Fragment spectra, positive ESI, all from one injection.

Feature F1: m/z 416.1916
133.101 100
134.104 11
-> C19H30NO9+; most likely C19H26O9 as [M+NH4]+. No structure assigned. A better scan would help confirm this. (p = 0.91). Observed at 3.2 min.
Peak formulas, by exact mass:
  133.101: C10H13+
Structure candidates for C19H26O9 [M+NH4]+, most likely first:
  CC(C)c1ccc(COC2OC(COC(=O)CC(=O)O)C(O)C(O)C2O)cc1 (in silico) (14%)
  something else (86%)

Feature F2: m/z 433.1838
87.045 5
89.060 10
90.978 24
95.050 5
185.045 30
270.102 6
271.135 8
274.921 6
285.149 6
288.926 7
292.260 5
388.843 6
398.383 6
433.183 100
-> Best ion formula, uncertain: C21H30NaO8+. (p = 0.59). Observed at 3.3 min.
Peak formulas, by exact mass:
  87.045: C4H7O2+
  89.060: C4H9O2+
  95.050: C6H7O+
  185.045: C8H9O5+
  271.135: C17H19O3+
  285.149: C18H21O3+
  433.183: precursor
Structure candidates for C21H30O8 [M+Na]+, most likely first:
  CC(C(=O)OC1OC(CO)C(O)C(O)C1O)=C1CC2(C)C(=CC1=O)CCCC2C (7%)
  C=C(C(=O)OC1OC(CO)C(O)C(O)C1O)C1CCC(=C)C2CC(O)C(=C)C2C1 (4%)
  C=C(C(=O)OC1OC(CO)C(O)C(O)C1O)C1CCC2(C)CCC(=O)C(C)=C2C1 (3%)
  something else (86%)

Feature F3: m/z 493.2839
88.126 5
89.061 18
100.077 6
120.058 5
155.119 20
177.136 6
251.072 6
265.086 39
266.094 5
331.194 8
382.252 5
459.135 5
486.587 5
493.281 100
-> C28H37N4O4+; most likely C28H36N4O4 as [M+H]+. No structure assigned. A better scan would help confirm this. (p = 0.78). Observed at 3.3 min.
Peak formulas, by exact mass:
  100.077: C5H10NO+
  120.058: C8H8O+•
  251.072: C16H11O3+
  265.086: C17H13O3+
  382.252: C25H34O3+•
  493.281: precursor
Structure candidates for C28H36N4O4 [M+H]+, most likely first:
  O=C1C2c3cc(ccc3OC2c2ccc(O)cc2)C2CC(O)=NCCCN1CCCCNCCCN2 (27%)
  O=C1CC2NCCCCNCCCN(CCCN1)C(=O)C1c3cc2ccc3OC1c1ccc(O)cc1 (6%)
  O=C1CC2NCCCNCCCCN(CCCN1)C(=O)C=Cc1ccc(O)c(c1)Oc1ccc2cc1 (6%)
  O=C1CC2NCCCNCCCCN(CCCN1)C(=O)C1c3c(cccc32)OC1c1ccc(O)cc1 (5%)
  something else (56%)

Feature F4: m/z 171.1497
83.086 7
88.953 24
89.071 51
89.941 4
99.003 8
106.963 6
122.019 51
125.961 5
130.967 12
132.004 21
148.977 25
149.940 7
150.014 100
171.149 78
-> Best ion formula, uncertain: C9H19N2O+. The call may need more than this one scan. Some main peaks are unassigned, so the spectrum may be mixed. Observed at 3.3 min.

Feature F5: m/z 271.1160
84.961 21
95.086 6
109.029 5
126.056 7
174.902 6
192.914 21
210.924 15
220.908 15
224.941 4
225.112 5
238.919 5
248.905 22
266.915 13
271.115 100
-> Reads as inorganic or metal-containing ion. (p = 0.80). Observed at 3.3 min.

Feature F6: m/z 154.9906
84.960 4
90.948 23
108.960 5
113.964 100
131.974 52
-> Reads as inorganic or metal-containing ion. (p = 0.80). Observed at 3.3 min.

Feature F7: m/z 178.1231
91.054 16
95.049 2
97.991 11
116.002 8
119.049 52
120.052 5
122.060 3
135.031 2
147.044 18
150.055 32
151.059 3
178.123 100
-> The ion is C11H16NO+. Observed at 3.3 min.

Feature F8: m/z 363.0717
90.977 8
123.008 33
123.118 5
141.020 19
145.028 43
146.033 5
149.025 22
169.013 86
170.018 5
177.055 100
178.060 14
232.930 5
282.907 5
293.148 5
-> C17H15O9+; most likely C17H14O9 as [M+H]+. No structure assigned. (p = 0.81). Observed at 3.3 min.
Peak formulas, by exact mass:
  145.028: C9H5O2+
  169.013: C7H5O5+
  177.055: C10H9O3+

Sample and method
Source: Zea mays
Instrument: Q-Exactive
Preparation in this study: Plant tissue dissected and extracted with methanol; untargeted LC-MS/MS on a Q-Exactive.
Sample metadata: treatment: untreated control; material: corn plant tissue; extract: methanol
Dataset: Corn-Bacillus Interaction V
Repository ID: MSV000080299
